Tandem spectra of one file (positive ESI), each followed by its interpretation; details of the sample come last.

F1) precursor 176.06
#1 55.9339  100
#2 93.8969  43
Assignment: Likely inorganic or metal-containing ion. This scan alone may not settle the call. Retention time: 612 s.

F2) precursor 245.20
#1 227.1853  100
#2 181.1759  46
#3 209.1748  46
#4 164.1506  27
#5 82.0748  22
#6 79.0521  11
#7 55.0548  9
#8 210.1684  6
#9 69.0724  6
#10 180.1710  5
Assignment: Likely inorganic or metal-containing ion. This scan alone may not settle the call. Retention time: 616 s.

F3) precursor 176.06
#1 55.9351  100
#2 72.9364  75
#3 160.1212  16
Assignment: Likely inorganic or metal-containing ion. This scan alone may not settle the call. Retention time: 617 s.

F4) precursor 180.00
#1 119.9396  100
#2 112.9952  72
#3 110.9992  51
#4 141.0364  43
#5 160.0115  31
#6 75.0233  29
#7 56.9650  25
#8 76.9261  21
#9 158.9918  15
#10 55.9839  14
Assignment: Likely inorganic or metal-containing ion. This scan alone may not settle the call. Retention time: 621 s.

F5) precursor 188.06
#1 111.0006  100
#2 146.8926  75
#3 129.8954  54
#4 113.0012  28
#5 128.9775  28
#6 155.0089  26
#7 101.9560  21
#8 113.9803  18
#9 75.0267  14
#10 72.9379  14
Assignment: Likely inorganic or metal-containing ion. This scan alone may not settle the call. Retention time: 622 s.

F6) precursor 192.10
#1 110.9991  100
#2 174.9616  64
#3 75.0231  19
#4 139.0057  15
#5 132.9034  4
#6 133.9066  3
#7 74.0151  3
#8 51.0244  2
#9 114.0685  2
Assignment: Likely inorganic or metal-containing ion. This scan alone may not settle the call. Retention time: 623 s.

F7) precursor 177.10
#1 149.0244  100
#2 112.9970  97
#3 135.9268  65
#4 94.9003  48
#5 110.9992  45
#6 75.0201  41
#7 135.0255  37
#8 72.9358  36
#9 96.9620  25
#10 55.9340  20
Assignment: Likely inorganic or metal-containing ion. This scan alone may not settle the call. Retention time: 623 s.

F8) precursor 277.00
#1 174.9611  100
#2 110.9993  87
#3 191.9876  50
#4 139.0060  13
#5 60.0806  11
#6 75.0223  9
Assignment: No confident match or formula. Retention time: 623 s.

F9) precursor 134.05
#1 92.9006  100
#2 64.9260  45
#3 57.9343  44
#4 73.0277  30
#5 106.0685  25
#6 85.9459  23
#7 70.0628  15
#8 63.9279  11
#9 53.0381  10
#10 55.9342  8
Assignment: Likely inorganic or metal-containing ion. This scan alone may not settle the call. Retention time: 625 s.

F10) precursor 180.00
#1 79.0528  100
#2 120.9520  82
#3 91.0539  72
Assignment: Likely inorganic or metal-containing ion. This scan alone may not settle the call. Retention time: 626 s.

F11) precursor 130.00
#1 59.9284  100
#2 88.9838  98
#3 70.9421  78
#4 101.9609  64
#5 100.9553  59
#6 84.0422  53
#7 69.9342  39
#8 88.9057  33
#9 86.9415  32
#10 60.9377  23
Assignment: Likely inorganic or metal-containing ion. This scan alone may not settle the call. Retention time: 629 s.

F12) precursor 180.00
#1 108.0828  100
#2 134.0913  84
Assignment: Likely inorganic or metal-containing ion. This scan alone may not settle the call. Retention time: 631 s.

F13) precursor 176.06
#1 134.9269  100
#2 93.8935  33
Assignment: Likely inorganic or metal-containing ion. This scan alone may not settle the call. Retention time: 632 s.

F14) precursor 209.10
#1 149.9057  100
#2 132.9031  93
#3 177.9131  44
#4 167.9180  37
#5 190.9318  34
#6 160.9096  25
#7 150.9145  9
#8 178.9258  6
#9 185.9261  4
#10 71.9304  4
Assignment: Likely inorganic or metal-containing ion. Retention time: 634 s.

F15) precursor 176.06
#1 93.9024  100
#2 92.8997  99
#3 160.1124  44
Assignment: Likely inorganic or metal-containing ion. This scan alone may not settle the call. Retention time: 635 s.

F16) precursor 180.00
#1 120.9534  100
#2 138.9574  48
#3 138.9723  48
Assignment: Likely inorganic or metal-containing ion. Retention time: 636 s.

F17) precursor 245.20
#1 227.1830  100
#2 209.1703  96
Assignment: Likely inorganic or metal-containing ion. This scan alone may not settle the call. Retention time: 637 s.

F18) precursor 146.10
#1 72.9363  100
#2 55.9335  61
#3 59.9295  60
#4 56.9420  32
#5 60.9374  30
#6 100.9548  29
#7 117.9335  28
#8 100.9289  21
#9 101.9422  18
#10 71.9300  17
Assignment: Likely inorganic or metal-containing ion. Retention time: 641 s.

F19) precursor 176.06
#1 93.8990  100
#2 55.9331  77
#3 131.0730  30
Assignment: Likely inorganic or metal-containing ion. This scan alone may not settle the call. Retention time: 643 s.

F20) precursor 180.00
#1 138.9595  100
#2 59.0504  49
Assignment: Likely inorganic or metal-containing ion. This scan alone may not settle the call. Retention time: 644 s.

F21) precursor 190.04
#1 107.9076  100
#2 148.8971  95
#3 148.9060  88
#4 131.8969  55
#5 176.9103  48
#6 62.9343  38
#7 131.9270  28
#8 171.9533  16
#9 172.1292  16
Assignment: Likely inorganic or metal-containing ion. Retention time: 648 s.

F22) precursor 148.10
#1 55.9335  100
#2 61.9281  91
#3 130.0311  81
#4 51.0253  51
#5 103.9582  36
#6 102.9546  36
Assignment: Likely inorganic or metal-containing ion. This scan alone may not settle the call. Retention time: 648 s.

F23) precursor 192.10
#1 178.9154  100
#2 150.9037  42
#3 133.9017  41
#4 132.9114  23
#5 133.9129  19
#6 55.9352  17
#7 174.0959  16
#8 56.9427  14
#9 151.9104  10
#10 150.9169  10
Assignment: Likely inorganic or metal-containing ion. This scan alone may not settle the call. Retention time: 648 s.

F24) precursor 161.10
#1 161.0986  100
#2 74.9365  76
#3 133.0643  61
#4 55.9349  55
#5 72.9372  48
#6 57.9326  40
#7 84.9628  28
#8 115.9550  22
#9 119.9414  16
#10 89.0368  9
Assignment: Likely inorganic or metal-containing ion. This scan alone may not settle the call. Retention time: 649 s.

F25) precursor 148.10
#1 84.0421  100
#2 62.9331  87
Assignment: Likely inorganic or metal-containing ion. This scan alone may not settle the call. Retention time: 651 s.

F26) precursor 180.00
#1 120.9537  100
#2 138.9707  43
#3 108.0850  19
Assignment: Likely inorganic or metal-containing ion. This scan alone may not settle the call. Retention time: 652 s.

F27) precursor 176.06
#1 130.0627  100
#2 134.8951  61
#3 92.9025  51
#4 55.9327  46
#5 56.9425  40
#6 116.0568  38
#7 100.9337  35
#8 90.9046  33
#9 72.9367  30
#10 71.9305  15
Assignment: Likely inorganic or metal-containing ion. This scan alone may not settle the call. Retention time: 653 s.

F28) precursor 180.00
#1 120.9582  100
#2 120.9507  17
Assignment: Likely inorganic or metal-containing ion. This scan alone may not settle the call. Retention time: 655 s.

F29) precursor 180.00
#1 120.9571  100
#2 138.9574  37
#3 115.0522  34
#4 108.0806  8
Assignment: Likely inorganic or metal-containing ion. This scan alone may not settle the call. Retention time: 662 s.

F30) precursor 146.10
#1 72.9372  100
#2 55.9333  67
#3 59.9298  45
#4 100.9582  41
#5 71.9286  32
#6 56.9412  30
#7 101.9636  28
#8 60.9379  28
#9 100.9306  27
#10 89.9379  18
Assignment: Likely inorganic or metal-containing ion. Retention time: 664 s.

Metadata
MS platform: ABI Sciex 5600 TripleTOF
Study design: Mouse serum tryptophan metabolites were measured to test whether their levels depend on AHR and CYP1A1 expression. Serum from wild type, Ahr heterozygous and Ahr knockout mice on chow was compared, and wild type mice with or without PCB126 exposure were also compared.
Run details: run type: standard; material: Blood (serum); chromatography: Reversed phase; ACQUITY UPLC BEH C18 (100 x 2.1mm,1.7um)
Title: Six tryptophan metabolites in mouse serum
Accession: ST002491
